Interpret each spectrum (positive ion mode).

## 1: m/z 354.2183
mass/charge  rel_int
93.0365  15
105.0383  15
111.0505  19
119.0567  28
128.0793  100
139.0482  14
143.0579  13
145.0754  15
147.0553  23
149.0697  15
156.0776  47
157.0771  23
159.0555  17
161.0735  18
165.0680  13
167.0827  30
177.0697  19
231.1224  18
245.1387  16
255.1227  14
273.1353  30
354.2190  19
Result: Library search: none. Formula: undetermined. Elutes at 21 s.

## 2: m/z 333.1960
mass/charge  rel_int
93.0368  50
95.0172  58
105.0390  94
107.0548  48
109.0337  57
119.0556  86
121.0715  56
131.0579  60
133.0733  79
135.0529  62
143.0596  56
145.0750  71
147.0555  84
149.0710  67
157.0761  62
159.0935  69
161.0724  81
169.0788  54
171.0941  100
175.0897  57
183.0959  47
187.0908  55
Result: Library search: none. Formula: undetermined. By mass alone: 157.0761 C10H9N2+. Elutes at 44 s.

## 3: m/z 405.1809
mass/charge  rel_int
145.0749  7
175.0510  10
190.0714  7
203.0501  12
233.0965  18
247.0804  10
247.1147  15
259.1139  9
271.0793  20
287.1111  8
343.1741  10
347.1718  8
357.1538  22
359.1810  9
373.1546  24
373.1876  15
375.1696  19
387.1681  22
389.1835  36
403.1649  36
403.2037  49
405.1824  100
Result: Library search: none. Formula: undetermined. Losses from the precursor: CH2O to 375.1696, CH4O to 373.1546. Elutes at 96 s.

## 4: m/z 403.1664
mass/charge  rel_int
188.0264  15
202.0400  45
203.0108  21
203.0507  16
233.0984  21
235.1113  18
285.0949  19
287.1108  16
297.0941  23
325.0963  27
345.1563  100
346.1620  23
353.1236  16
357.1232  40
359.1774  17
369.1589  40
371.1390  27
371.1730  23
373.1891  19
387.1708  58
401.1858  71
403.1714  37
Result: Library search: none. Formula: undetermined. Losses from the precursor: CH4O to 371.1390, C2H6O to 357.1232. Elutes at 169 s.

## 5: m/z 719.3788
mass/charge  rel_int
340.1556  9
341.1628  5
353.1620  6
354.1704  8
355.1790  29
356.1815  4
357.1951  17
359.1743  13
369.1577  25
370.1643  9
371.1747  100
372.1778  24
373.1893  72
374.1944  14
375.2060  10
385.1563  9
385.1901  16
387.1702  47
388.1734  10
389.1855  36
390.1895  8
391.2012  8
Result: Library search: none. Candidate ion formulas, none certain: C34H59N2O12S+, score 0.16. Elutes at 174 s.

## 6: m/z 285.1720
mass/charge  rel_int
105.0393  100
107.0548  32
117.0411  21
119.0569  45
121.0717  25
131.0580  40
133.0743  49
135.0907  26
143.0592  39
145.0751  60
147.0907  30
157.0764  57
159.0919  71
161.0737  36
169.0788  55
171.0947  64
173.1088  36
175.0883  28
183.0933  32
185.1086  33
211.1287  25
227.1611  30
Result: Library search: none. Formula: undetermined. By mass alone: 157.0764 C10H9N2+. Elutes at 209 s.

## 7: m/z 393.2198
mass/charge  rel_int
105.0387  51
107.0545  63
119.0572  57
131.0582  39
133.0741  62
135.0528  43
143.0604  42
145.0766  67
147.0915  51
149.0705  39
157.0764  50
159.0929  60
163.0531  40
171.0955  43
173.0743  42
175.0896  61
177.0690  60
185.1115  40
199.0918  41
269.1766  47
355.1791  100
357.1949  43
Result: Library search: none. Formula: undetermined. By mass alone: 157.0764 C10H9N2+, 149.0705 C8H9N2O+, 143.0604 C9H7N2+. Elutes at 237 s.

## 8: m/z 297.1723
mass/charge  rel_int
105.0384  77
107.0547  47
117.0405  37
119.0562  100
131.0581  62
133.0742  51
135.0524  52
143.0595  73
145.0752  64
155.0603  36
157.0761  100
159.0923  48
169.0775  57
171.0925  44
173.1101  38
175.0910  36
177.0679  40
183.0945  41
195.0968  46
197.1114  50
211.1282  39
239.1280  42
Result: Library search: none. Formula: undetermined. By mass alone: 157.0761 C10H9N2+. Elutes at 239 s.

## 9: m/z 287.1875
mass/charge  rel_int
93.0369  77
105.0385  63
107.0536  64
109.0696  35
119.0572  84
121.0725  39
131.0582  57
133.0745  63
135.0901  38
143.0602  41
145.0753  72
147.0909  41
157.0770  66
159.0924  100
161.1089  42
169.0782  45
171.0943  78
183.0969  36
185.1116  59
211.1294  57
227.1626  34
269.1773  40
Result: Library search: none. Formula: undetermined. Losses from the precursor: H2O to 269.1773. By mass alone: 143.0602 C9H7N2+. Elutes at 255 s.

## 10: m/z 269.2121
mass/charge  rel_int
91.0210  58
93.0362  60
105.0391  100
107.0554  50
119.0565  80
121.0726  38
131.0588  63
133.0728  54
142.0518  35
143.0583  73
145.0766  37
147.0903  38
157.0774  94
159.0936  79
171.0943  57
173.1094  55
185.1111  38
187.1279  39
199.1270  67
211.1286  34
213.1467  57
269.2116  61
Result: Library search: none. Formula: undetermined. Elutes at 262 s.

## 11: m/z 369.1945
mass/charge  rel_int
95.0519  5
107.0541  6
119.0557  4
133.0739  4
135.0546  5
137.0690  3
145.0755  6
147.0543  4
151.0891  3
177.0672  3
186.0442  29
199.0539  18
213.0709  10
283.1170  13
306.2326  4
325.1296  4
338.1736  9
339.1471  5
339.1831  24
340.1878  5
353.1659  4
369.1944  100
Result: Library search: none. Formula: undetermined. Losses from the precursor: CH2O to 339.1831. Elutes at 266 s.

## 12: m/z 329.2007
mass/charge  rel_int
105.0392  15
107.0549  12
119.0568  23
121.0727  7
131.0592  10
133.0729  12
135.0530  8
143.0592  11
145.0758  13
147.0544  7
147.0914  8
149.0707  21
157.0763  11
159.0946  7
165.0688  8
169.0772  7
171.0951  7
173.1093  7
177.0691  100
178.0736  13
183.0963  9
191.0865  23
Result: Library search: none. Formula: undetermined. By mass alone: 157.0763 C10H9N2+, 145.0758 C9H9N2+. Elutes at 288 s.

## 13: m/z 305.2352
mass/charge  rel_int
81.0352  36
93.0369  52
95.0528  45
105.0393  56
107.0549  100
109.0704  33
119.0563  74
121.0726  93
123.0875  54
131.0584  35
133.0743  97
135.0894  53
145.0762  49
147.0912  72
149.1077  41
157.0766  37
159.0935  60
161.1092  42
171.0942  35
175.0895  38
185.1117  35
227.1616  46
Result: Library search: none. Formula: undetermined. By mass alone: 149.1077 C9H13N2+, 145.0762 C9H9N2+. Elutes at 372 s.

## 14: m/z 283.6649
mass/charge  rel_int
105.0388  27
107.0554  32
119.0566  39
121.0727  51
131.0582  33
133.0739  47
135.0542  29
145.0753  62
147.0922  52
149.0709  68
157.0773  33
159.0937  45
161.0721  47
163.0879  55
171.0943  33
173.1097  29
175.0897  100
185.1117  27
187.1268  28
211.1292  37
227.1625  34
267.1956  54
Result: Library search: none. Formula: undetermined. Elutes at 382 s.

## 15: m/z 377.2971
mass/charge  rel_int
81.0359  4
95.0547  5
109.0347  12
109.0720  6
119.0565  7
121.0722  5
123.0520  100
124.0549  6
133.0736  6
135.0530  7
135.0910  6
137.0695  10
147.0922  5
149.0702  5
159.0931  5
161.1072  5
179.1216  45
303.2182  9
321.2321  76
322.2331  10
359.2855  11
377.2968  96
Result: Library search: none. Formula: undetermined. Losses from the precursor: H2O to 359.2855. Elutes at 420 s.

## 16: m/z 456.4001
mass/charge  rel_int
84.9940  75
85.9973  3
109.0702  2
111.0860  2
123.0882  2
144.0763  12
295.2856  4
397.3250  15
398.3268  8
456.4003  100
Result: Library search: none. Formula: undetermined. Losses from the precursor: C3H9N to 397.3250. By mass alone: 144.0763 C5H10N3O2+. Elutes at 453 s.

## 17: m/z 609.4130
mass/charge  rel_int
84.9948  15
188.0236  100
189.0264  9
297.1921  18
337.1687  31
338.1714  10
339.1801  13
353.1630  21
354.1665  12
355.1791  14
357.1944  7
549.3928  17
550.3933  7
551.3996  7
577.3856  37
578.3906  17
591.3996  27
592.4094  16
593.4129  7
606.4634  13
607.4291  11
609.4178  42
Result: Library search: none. Formula: undetermined. Losses from the precursor: CH4O to 577.3856. Elutes at 584 s.

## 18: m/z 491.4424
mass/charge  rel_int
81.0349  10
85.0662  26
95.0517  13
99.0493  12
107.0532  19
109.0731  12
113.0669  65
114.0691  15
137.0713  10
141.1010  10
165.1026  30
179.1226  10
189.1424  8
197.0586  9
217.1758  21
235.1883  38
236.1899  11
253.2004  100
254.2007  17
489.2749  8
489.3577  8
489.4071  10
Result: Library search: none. Formula: undetermined. By mass alone: 165.1026 C9H13N2O+, 137.0713 C7H9N2O+. Elutes at 646 s.

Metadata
Organism: Lobophytum sp.
MS platform: maXis
Material: soft coral extract
Dataset: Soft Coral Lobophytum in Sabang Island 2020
Keywords: Soft Coral, Diterpene, Cembranoids
Repository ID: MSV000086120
